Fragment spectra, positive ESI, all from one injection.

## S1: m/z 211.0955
over 25%: 105.036 / 149.059 [C9H9O2+ (*CCOC(=O)c1ccccc1)] | up to 25%: 99.040 / 101.065 / 115.998 / 122.995 / 124.088 / 149.030 / 150.070 / 155.081 / 167.045 / 193.121 / 197.000 / 211.095 [C11H15O4+ (precursor)]
[M+H]+ of C11H14O4, probably 2-(2-Hydroxyethoxy)ethyl benzoate, O=C(OCCOCCO)c1ccccc1. Likely class: Benzene and substituted derivatives. A better scan would help confirm this. Elutes at 4.0 min.
Ranked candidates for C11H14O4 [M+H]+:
- 2-(2-Hydroxyethoxy)ethyl benzoate, O=C(OCCOCCO)c1ccccc1 (0.77)
- none of these (0.23)

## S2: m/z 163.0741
over 25%: 105.033 [C7H5O+ (C3H6O lost)] / 163.074 [C10H11O2+ (precursor)] | up to 25%: 104.986 / 106.033 / 106.039
Likely formula C10H10O2 ([M+H]+, ion C10H11O2+). Elutes at 4.1 min.
Ranked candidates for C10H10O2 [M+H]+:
- Allyl benzoate, C=CCOC(=O)c1ccccc1 (0.35)
- Benzoylacetone, CC(=O)CC(=O)c1ccccc1 (0.06)
- cyclopropyl benzoate, O=C(OC1CC1)c1ccccc1 (0.04)
- none of these (0.55)

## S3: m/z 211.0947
over 25%: 105.031 / 149.060 [C9H9O2+ (*CCOC(=O)c1ccccc1)] | up to 25%: 105.004 / 117.057 / 131.075 / 148.943 / 148.978 / 150.065 / 167.090 / 171.098 / 175.112 / 183.137 / 193.122
[M+H]+ of C11H14O4, probably 2-(2-Hydroxyethoxy)ethyl benzoate, O=C(OCCOCCO)c1ccccc1. Likely class: Benzene and substituted derivatives. A better scan would help confirm this. Elutes at 4.0 min.
Ranked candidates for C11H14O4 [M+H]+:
- 2-(2-Hydroxyethoxy)ethyl benzoate, O=C(OCCOCCO)c1ccccc1 (0.71)
- none of these (0.29)

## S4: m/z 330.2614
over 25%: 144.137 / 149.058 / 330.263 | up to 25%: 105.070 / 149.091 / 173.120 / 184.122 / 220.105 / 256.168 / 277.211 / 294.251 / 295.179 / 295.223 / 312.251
Ion formula probably C18H36NO4+. A better scan would help confirm this. Elutes at 3.9 min.

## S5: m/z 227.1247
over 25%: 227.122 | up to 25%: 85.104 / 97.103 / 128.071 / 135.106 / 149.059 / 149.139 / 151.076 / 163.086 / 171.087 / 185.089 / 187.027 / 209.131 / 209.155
Small ions: 149.139 C5H17N4O+, 97.103 C7H13+. Elutes at 3.7 min.

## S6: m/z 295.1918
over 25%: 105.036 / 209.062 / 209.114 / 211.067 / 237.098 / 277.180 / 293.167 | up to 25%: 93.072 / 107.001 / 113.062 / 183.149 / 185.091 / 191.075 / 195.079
Ion formula probably C17H27O4+. A better scan would help confirm this. Much of the strong signal is not assigned to this ion. Elutes at 3.8 min.

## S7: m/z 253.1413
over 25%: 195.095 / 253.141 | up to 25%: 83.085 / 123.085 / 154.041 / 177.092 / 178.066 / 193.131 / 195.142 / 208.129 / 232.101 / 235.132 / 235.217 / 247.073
Neutral losses: H2O to 235.132. Small ions: 83.085 C6H11+. Elutes at 3.7 min.

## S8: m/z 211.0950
over 25%: 105.032 [C7H5O+ benzoyl] / 149.061 [C9H9O2+ (*CCOC(=O)c1ccccc1)] | up to 25%: 99.031 / 135.120 / 150.062 / 151.137 / 165.066 / 175.064 / 183.133 / 193.134 / 193.158 / 211.092
[M+H]+ of C11H14O4, probably 2-(2-Hydroxyethoxy)ethyl benzoate, O=C(OCCOCCO)c1ccccc1. Likely class: Benzene and substituted derivatives. A better scan would help confirm this. Elutes at 3.8 min.
Ranked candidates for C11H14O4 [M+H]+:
- 2-(2-Hydroxyethoxy)ethyl benzoate, O=C(OCCOCCO)c1ccccc1 (0.76)
- none of these (0.24)

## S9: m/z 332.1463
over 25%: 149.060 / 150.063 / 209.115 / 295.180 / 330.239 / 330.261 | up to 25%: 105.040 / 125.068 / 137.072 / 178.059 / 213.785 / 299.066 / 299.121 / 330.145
Ion formula probably C18H22NO5+. A better scan would help confirm this. Much of the strong signal is not assigned to this ion. Elutes at 3.8 min.

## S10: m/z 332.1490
over 25%: 149.059 [C9H9O2+] / 150.062 | up to 25%: 99.047 / 113.099 / 134.107 / 162.059 / 165.073 / 184.077 [C12H10NO+] / 189.118 / 211.132 [C12H19O3+] / 215.131 / 267.130 / 274.222 / 330.197
Ion formula probably C18H22NO5+. Elutes at 3.6 min.
Ranked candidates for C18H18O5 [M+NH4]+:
- Diethylene glycol dibenzoate, O=C(OCCOCCOC(=O)c1ccccc1)c1ccccc1 (0.14)
- none of these (0.86)

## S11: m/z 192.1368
over 25%: 192.137 [C12H18NO+ (precursor)] | up to 25%: 95.088 / 105.011 / 105.073 / 106.078 / 122.078 / 122.096 [C8H12N+ (*NCCc1ccccc1)] / 161.211
[M+H]+ of C12H17NO, probably C4 0 N-Acyl 2-phenylethylamine, CCCC(=O)NCCc1ccccc1. Elutes at 3.8 min.
Ranked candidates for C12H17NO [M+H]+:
- C4 0 N-Acyl 2-phenylethylamine, CCCC(=O)NCCc1ccccc1 (0.76)
- none of these (0.24)

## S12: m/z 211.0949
over 25%: 105.031 / 149.058 [C9H9O2+ (*CCOC(=O)c1ccccc1)] | up to 25%: 105.005 / 106.037 / 135.086 / 139.131 / 142.971 / 149.016 / 149.098 [C10H13O+ (CH2O3 lost)] / 150.052 / 157.101 / 175.151 / 183.017 / 211.091
[M+H]+ of C11H14O4, probably 2-(2-Hydroxyethoxy)ethyl benzoate, O=C(OCCOCCO)c1ccccc1. Likely class: Benzene and substituted derivatives. A better scan would help confirm this. Elutes at 3.9 min.
Ranked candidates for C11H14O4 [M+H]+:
- 2-(2-Hydroxyethoxy)ethyl benzoate, O=C(OCCOCCO)c1ccccc1 (0.71)
- none of these (0.29)

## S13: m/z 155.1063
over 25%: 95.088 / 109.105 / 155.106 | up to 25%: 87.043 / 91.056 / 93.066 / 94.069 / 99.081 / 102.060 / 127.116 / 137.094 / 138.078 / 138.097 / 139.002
Likely formula C9H14O2 ([M+H]+, ion C9H15O2+). Elutes at 3.7 min.

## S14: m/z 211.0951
over 25%: 149.058 [C9H9O2+ (C2H6O2 lost)] | up to 25%: 97.097 / 101.893 / 105.007 / 105.029 / 106.039 / 107.066 / 149.032 / 150.061 / 151.120 / 178.976 / 193.152 / 195.120 / 197.013
Tentatively 2-(2-Hydroxyethoxy)ethyl benzoate, O=C(OCCOCCO)c1ccccc1 (C11H14O4, [M+H]+). A better scan would help confirm this. Elutes at 4.0 min.
Ranked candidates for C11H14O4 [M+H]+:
- 2-(2-Hydroxyethoxy)ethyl benzoate, O=C(OCCOCCO)c1ccccc1 (0.51)
- 2-(1-hydroxyethoxy)ethyl benzoate, CC(O)OCCOC(=O)c1ccccc1 (0.03)
- none of these (0.46)

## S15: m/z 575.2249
over 25%: 261.107 [C13H18NaO4+] / 337.103 [C18H18NaO5+] | up to 25%: 262.110 / 338.108 / 339.113 / 365.130
Ion formula probably C31H36NaO9+. Elutes at 4.0 min.

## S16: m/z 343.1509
over 25%: 105.033 [C7H5O+] / 163.075 [C10H11O2+] | up to 25%: 95.046 / 164.076 / 195.068 / 201.038 / 202.077 / 231.184 / 285.047 / 287.112 / 291.184 / 305.192 / 309.213 / 341.208
Likely Di(propylene glycol) dibenzoate, CC(COCC(C)OC(=O)c1ccccc1)OC(=O)c1ccccc1 or a close isomer (C20H22O5, [M+H]+). A better scan would help confirm this. Elutes at 3.9 min.
Ranked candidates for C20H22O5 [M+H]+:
- Di(propylene glycol) dibenzoate, CC(COCC(C)OC(=O)c1ccccc1)OC(=O)c1ccccc1 (0.47)
- 2-(2-benzoyloxypropoxy)propyl benzoate, CC(COC(=O)c1ccccc1)OCC(C)OC(=O)c1ccccc1 (0.06)
- 3-(3-benzoyloxypropoxy)propyl benzoate, O=C(OCCCOCCCOC(=O)c1ccccc1)c1ccccc1 (0.05)
- none of these (0.42)

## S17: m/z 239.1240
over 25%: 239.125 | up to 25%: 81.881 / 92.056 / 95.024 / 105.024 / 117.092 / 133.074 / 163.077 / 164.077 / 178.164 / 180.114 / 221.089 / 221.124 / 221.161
The ion is C13H19O4+. A better scan would help confirm this. Elutes at 3.9 min.

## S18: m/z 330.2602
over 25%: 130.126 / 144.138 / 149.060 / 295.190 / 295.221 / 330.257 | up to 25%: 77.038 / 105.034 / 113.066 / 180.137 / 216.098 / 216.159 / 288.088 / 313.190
Unknown. Elutes at 3.9 min.

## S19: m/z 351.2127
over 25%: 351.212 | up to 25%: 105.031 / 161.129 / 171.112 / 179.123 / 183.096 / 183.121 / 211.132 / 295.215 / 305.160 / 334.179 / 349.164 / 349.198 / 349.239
Ion formula probably C18H32NaO5+. A better scan would help confirm this. Elutes at 3.8 min.

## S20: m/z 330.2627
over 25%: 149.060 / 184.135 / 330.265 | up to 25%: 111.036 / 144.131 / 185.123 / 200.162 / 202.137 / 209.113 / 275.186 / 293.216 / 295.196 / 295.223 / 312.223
Ion formula probably C18H36NO4+. Elutes at 3.9 min.

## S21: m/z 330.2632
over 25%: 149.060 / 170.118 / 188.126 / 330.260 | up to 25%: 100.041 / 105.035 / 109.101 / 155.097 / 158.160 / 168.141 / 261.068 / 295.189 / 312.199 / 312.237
Ion formula probably C18H36NO4+. A better scan would help confirm this. Elutes at 4.0 min.

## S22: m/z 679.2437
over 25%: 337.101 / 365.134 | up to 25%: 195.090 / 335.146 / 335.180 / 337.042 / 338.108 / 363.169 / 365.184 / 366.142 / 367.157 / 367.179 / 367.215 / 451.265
Candidate ion formulas, none certain: C29H43O18+ (score 0.62, explains 94%). The first would be C29H42O18 as [M+H]+. Under C29H43O18+: peaks explained: 367.179 C19H27O7+, 365.184 C16H29O9+, 363.169 C16H27O9+, 337.042 C11H13O12+. Elutes at 3.7 min.

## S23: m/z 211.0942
over 25%: 105.034 [C7H5O+ benzoyl] / 149.061 [C9H9O2+ (*CCOC(=O)c1ccccc1)] | up to 25%: 91.048 / 105.004 / 106.042 / 124.047 / 134.108 / 149.020 / 150.060 / 160.960 / 164.116 / 167.074 / 174.065 / 182.120
[M+H]+ of C11H14O4, probably 2-(2-Hydroxyethoxy)ethyl benzoate, O=C(OCCOCCO)c1ccccc1. Likely class: Benzene and substituted derivatives. A better scan would help confirm this. Elutes at 3.7 min.
Ranked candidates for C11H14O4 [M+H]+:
- 2-(2-Hydroxyethoxy)ethyl benzoate, O=C(OCCOCCO)c1ccccc1 (0.71)
- none of these (0.29)

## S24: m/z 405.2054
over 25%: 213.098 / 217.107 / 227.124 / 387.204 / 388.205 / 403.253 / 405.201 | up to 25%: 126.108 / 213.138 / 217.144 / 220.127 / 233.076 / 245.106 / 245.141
Not annotated. Elutes at 3.9 min.

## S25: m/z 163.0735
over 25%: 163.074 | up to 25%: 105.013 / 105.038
The ion is C10H11O2+. A better scan would help confirm this. Elutes at 4.0 min.

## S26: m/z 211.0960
over 25%: 149.060 [C9H9O2+ (*CCOC(=O)c1ccccc1)] | up to 25%: 99.041 / 105.036 / 106.022 / 111.080 [C7H11O+] / 150.027 / 150.050 / 153.085 / 163.070 / 176.105 / 183.120 / 193.159 / 197.008 / 201.025
[M+H]+ of C11H14O4, probably 2-(2-Hydroxyethoxy)ethyl benzoate, O=C(OCCOCCO)c1ccccc1. Likely class: Benzene and substituted derivatives. A better scan would help confirm this. Elutes at 3.9 min.
Ranked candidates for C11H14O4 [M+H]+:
- 2-(2-Hydroxyethoxy)ethyl benzoate, O=C(OCCOCCO)c1ccccc1 (0.77)
- none of these (0.23)

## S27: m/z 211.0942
over 25%: 105.034 [C7H5O+ benzoyl] / 149.059 [C9H9O2+ (*CCOC(=O)c1ccccc1)] | up to 25%: 83.089 / 93.069 [C7H9+] / 133.092 / 149.009 / 150.064 / 167.095 / 178.996 / 183.020 / 183.112 / 193.122 / 194.116 / 211.097 [C11H15O4+ (precursor)]
[M+H]+ of C11H14O4, probably 2-(2-Hydroxyethoxy)ethyl benzoate, O=C(OCCOCCO)c1ccccc1. Likely class: Benzene and substituted derivatives. A better scan would help confirm this. Elutes at 3.9 min.
Ranked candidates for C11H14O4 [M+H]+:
- 2-(2-Hydroxyethoxy)ethyl benzoate, O=C(OCCOCCO)c1ccccc1 (0.75)
- none of these (0.25)

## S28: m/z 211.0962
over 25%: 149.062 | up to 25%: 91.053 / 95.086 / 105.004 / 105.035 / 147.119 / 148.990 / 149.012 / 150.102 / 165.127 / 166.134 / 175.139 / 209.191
Ion formula probably C11H15O4+. Much of the strong signal is not assigned to this ion. Elutes at 3.8 min.

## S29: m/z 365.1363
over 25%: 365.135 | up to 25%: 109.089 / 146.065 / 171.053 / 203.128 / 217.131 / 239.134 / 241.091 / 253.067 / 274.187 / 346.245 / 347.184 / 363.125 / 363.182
The ion is C20H22NaO5+. Another ion of the same compound would help confirm this. Elutes at 3.7 min.

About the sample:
Source given for the study: environmental samples
MS platform: maXis
Setting: semi-arid steppe facility
Method: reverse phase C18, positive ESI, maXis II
Treatment: cadaver decomposition
Material: soil swab near human cadaver
Study: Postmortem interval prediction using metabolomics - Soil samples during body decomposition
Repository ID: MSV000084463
